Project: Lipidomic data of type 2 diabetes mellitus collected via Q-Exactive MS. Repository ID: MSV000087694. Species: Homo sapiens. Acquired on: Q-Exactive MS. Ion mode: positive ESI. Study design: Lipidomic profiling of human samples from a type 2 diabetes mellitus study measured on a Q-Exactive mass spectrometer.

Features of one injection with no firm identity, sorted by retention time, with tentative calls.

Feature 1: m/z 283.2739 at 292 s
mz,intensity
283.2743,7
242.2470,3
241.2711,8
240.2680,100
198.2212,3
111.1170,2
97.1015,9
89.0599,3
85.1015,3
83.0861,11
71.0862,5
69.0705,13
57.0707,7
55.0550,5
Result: Likely formula C17H34N2O ([M+H]+, ion C17H35N2O+).

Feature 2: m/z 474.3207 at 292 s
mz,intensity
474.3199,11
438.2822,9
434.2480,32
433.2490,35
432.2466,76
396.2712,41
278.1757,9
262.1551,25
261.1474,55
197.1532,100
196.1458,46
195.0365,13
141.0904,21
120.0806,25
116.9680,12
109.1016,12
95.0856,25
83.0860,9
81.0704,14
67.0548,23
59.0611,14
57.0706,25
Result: Fragments with one fitting formula: 120.0806 C8H10N+, 109.1016 C8H13+, 95.0856 C7H11+, 83.0860 C6H11+, 81.0704 C6H9+, 67.0548 C5H7+.

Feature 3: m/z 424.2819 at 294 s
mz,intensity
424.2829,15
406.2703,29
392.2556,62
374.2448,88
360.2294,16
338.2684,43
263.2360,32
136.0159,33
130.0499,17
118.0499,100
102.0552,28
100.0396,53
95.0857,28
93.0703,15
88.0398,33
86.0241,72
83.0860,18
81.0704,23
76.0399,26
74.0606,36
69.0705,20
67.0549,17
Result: Fragments with one fitting formula: 130.0499 C5H8NO3+, 118.0499 C4H8NO3+, 102.0552 C4H8NO2+, 100.0396 C4H6NO2+, 95.0857 C7H11+, 93.0703 C7H9+, 88.0398 C3H6NO2+, 86.0241 C3H4NO2+, 83.0860 C6H11+, 81.0704 C6H9+, 76.0399 C2H6NO2+, 74.0606 C3H8NO+.

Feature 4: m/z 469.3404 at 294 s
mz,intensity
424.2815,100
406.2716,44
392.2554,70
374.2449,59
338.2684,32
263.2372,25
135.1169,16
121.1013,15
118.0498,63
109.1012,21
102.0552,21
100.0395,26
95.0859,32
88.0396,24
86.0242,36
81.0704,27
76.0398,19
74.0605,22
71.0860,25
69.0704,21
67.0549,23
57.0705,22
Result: Fragments with one fitting formula: 135.1169 C10H15+, 121.1013 C9H13+, 118.0498 C4H8NO3+, 109.1012 C8H13+, 102.0552 C4H8NO2+, 100.0395 C4H6NO2+, 95.0859 C7H11+, 88.0396 C3H6NO2+, 86.0242 C3H4NO2+, 81.0704 C6H9+, 76.0398 C2H6NO2+, 74.0605 C3H8NO+, 71.0860 C5H11+, 69.0704 C5H9+, 67.0549 C5H7+.

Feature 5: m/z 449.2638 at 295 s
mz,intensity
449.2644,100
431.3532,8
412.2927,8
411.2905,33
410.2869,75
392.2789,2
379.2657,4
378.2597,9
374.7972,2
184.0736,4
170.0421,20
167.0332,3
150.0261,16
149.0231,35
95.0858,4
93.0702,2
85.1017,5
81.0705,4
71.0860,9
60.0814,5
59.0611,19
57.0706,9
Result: Fragments with one fitting formula: 149.0231 C8H5O3+, 95.0858 C7H11+, 85.1017 C6H13+, 81.0705 C6H9+, 71.0860 C5H11+.

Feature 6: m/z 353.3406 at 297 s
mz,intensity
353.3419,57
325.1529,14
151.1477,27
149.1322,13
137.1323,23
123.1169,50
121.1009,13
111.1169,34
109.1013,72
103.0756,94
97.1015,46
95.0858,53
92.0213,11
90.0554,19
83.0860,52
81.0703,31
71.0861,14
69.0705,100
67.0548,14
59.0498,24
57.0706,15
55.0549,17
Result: Likely formula C23H44O2 ([M+H]+, ion C23H45O2+).
Annotated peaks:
55.0549 = C4H7+
57.0706 = C4H9+
59.0498 = C3H7O+
67.0548 = C5H7+
69.0705 = C5H9+
71.0861 = C5H11+
81.0703 = C6H9+
83.0860 = C6H11+
95.0858 = C7H11+
97.1015 = C7H13+
103.0756 = C5H11O2+
109.1013 = C8H13+
111.1169 = C8H15+
121.1009 = C9H13+
123.1169 = C9H15+
137.1323 = C10H17+
149.1322 = C11H17+
151.1477 = C11H19+
353.3419 = C23H45O2+ precursor

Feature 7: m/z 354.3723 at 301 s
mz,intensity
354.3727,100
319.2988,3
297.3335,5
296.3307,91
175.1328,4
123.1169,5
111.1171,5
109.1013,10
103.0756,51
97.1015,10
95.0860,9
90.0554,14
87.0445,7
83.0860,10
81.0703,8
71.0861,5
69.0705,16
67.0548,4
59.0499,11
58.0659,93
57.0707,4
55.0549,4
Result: Ion formula probably C23H48NO+. A better scan would help confirm this.

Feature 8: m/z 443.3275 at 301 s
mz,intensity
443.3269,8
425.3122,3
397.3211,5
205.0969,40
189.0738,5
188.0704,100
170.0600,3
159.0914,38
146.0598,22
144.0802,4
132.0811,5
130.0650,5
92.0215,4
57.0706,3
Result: [M+H]+ of C27H42N2O3; a weak lead is C16:0 N-Acyl Tryptophan, CCCCCCCCCCCCCCCC(=O)NC(Cc1c[nH]c2ccccc12)C(=O)O or something close to it. Likely class: Carboxylic acids and derivatives.
Chance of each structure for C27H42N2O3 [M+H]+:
C16:0 N-Acyl Tryptophan, CCCCCCCCCCCCCCCC(=O)NC(Cc1c[nH]c2ccccc12)C(=O)O 68%
other 32%
Annotated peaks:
130.0650 = C9H8N+
132.0811 = C9H10N+
144.0802 = C10H10N+
146.0598 = C9H8NO+
159.0914 = C10H11N2+
188.0704 = C11H10NO2+
205.0969 = C11H13N2O2+
397.3211 = C26H41N2O+ (loss of CH2O2)
443.3269 = C27H43N2O3+ precursor
